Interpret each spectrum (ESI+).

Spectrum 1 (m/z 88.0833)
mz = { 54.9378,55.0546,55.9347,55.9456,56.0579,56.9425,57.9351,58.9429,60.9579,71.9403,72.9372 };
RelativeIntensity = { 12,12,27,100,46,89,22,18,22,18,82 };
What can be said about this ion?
Neutral losses: CH4O to 56.0579. No confident formula. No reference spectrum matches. The spectrum may be mixed. Elutes at 12.7 min. Energy setting: 40.

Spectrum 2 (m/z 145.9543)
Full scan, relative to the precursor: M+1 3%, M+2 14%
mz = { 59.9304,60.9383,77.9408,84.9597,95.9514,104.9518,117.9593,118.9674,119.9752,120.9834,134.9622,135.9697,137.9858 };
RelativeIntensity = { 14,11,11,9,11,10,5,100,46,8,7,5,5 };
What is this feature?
Likely inorganic or metal-containing ion. (p = 0.80). Elutes at 12.7 min. Energy setting: 40.

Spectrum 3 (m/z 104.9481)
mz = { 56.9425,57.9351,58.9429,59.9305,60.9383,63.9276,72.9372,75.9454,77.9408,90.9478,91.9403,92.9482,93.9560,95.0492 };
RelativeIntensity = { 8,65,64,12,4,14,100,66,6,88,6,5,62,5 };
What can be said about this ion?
Likely inorganic or metal-containing ion. (p = 0.80) The spectrum may be mixed. Elutes at 12.7 min. Energy setting: 40.

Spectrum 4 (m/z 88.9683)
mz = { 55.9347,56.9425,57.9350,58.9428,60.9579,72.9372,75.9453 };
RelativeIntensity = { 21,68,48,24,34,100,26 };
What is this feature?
Likely inorganic or metal-containing ion. (p = 0.80) The spectrum may be mixed. Elutes at 12.7 min. Energy setting: 40.

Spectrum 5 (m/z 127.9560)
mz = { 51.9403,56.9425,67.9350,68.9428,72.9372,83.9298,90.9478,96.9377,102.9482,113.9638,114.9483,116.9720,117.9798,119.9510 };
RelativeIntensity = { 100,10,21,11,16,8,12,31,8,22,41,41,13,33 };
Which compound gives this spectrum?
Likely inorganic or metal-containing ion. (p = 0.80) The spectrum may be mixed. Elutes at 12.7 min. Energy setting: 40.

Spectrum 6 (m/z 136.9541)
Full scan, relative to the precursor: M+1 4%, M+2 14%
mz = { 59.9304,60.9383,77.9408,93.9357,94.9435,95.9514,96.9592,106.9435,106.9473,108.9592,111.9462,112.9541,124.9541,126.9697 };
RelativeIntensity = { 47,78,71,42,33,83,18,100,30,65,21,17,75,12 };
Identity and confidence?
Likely inorganic or metal-containing ion. (p = 0.80). Elutes at 12.7 min. Energy setting: 40.

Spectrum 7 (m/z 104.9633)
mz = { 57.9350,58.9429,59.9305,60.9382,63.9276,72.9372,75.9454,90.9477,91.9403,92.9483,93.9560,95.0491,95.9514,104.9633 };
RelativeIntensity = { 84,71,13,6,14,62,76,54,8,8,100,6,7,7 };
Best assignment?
Likely inorganic or metal-containing ion. (p = 0.80) The spectrum may be mixed. Elutes at 12.7 min. Energy setting: 40.

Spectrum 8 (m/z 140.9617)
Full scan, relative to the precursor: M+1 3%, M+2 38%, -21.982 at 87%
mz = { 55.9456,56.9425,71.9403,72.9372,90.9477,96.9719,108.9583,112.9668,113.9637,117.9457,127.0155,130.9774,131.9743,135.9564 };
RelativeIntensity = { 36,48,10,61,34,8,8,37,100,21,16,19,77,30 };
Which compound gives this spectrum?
Likely inorganic or metal-containing ion. (p = 0.80). Elutes at 12.8 min. Energy setting: 40.

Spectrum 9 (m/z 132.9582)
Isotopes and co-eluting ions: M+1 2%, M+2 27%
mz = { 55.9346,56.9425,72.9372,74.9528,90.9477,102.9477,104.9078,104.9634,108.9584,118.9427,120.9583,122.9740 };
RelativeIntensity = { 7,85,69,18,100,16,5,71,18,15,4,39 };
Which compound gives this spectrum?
Likely inorganic or metal-containing ion. (p = 0.80). Elutes at 12.7 min. Energy setting: 40.

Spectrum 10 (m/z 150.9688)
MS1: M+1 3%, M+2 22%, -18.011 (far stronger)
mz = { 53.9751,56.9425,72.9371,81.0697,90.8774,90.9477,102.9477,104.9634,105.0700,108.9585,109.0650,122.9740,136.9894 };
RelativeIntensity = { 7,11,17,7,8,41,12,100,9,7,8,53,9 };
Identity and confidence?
Likely inorganic or metal-containing ion. (p = 0.80). Elutes at 12.8 min. Energy setting: 40.

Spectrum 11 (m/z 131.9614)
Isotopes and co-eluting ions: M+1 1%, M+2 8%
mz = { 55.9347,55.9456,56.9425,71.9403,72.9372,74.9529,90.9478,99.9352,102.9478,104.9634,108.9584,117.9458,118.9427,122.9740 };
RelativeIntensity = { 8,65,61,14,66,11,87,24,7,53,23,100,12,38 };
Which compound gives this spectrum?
Likely inorganic or metal-containing ion. (p = 0.80). Elutes at 12.7 min. Energy setting: 40.

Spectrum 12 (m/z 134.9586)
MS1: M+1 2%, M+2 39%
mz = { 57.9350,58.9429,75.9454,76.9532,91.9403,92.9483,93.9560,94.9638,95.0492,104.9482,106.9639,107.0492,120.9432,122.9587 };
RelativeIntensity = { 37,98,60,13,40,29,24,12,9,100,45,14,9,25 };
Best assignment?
Likely inorganic or metal-containing ion. (p = 0.80). Elutes at 12.7 min. Energy setting: 40.

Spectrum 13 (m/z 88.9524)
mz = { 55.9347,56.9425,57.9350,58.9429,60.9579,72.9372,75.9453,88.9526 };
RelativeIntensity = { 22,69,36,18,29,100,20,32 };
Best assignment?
Likely inorganic or metal-containing ion. (p = 0.80) The spectrum may be mixed. Elutes at 12.7 min. Energy setting: 40.

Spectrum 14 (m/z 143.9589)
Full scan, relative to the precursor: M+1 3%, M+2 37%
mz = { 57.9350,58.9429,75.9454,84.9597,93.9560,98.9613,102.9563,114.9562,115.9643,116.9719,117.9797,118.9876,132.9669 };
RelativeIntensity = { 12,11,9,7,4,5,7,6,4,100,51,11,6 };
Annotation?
Likely inorganic or metal-containing ion. (p = 0.80). Elutes at 12.7 min. Energy setting: 40.

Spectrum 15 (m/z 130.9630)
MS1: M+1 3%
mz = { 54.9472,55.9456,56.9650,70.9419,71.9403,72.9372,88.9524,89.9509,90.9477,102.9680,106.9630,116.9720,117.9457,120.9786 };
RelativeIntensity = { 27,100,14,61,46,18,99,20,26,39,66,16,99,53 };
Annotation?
Likely inorganic or metal-containing ion. (p = 0.65). Elutes at 12.7 min. Energy setting: 40.

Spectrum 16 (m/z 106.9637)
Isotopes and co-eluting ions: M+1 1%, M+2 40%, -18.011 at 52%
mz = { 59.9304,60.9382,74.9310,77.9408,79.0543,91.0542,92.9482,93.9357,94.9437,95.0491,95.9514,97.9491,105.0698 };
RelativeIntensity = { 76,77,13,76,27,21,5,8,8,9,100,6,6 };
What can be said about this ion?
No confident formula. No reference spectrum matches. Elutes at 12.7 min. Energy setting: 40.

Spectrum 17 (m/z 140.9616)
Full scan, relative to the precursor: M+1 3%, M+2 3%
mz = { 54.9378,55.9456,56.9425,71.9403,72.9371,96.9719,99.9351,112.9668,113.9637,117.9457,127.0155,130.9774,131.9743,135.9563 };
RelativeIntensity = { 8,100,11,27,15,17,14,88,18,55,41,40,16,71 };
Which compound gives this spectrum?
Likely inorganic or metal-containing ion. (p = 0.80). Elutes at 12.7 min. Energy setting: 40.

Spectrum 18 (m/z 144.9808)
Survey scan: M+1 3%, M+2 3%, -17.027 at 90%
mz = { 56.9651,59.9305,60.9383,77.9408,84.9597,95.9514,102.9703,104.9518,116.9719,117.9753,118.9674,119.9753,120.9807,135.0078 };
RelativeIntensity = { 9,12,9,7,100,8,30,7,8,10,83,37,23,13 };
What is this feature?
Likely inorganic or metal-containing ion. (p = 0.80). Elutes at 12.7 min. Energy setting: 40.

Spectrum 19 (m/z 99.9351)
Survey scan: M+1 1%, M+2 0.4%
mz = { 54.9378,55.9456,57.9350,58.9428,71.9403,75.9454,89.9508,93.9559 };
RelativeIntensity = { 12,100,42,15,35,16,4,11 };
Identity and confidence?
Likely inorganic or metal-containing ion. (p = 0.80). Elutes at 12.7 min. Energy setting: 40.

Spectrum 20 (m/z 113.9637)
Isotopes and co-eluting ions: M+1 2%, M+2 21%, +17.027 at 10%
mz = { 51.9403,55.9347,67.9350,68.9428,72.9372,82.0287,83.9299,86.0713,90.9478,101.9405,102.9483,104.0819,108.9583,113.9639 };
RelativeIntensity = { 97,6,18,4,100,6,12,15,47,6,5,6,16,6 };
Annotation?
Likely inorganic or metal-containing ion. (p = 0.80). Elutes at 12.7 min. Energy setting: 40.

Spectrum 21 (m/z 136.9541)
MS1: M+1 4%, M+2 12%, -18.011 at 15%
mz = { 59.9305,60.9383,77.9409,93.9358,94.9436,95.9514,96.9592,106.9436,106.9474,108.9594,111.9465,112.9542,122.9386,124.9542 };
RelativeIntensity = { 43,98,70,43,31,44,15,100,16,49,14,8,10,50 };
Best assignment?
Likely inorganic or metal-containing ion. (p = 0.80). Elutes at 12.8 min. Energy setting: 40.

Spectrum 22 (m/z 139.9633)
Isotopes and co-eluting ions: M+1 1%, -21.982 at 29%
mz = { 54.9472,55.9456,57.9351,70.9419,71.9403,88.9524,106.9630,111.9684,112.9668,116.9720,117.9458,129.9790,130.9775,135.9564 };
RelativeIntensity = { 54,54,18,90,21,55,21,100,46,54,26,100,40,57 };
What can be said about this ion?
Likely inorganic or metal-containing ion. (p = 0.80). Elutes at 12.7 min. Energy setting: 40.

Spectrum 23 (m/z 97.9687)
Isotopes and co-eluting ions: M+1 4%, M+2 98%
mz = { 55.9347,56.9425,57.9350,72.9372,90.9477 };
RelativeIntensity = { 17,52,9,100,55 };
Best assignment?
Likely inorganic or metal-containing ion. (p = 0.80). Elutes at 12.7 min. Energy setting: 40.

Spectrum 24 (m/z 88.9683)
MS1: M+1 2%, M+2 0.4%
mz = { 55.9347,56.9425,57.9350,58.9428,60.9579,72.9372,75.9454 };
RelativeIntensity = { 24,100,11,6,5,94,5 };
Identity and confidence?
Likely inorganic or metal-containing ion. (p = 0.80). Elutes at 12.7 min. Energy setting: 40.

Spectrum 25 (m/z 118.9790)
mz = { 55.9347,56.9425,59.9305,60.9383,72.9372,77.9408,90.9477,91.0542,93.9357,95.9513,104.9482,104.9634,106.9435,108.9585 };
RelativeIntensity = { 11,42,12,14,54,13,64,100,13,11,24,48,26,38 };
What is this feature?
Likely inorganic or metal-containing ion. (p = 0.80) The spectrum may be mixed. Elutes at 12.7 min. Energy setting: 40.

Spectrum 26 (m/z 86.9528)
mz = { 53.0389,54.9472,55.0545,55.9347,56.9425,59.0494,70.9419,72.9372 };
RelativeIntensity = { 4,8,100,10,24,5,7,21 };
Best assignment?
Likely inorganic or metal-containing ion. (p = 0.80) The spectrum may be mixed. Elutes at 12.7 min. Energy setting: 40.

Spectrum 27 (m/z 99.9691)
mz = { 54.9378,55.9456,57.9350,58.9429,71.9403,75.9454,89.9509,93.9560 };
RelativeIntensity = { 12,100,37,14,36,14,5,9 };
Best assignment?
Likely inorganic or metal-containing ion. (p = 0.80) The spectrum may be mixed. Elutes at 12.7 min. Energy setting: 40.

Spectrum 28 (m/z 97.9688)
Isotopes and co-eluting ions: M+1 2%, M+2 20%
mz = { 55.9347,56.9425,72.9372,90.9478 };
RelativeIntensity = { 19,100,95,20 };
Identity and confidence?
Likely inorganic or metal-containing ion. (p = 0.80). Elutes at 12.7 min. Energy setting: 40.

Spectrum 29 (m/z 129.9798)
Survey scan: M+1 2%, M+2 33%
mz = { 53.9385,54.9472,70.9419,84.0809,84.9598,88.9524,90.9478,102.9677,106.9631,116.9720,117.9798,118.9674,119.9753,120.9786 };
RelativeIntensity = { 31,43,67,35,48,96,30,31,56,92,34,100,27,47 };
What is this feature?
Likely inorganic or metal-containing ion. (p = 0.80). Elutes at 12.7 min. Energy setting: 40.

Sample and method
Source: Homo sapiens
Mass spectrometer: Thermo Q Exactive HF-X Orbitrap
Sample metadata: method: reversed phase C18, positive mode; treatment: beta-glucan; material: monocytes (cultured cells); sample source: Cultured cells; chromatography: Reversed phase; ACQUITY UPLC BEH C18 (100 x 2.1mm,1.7um)
Title: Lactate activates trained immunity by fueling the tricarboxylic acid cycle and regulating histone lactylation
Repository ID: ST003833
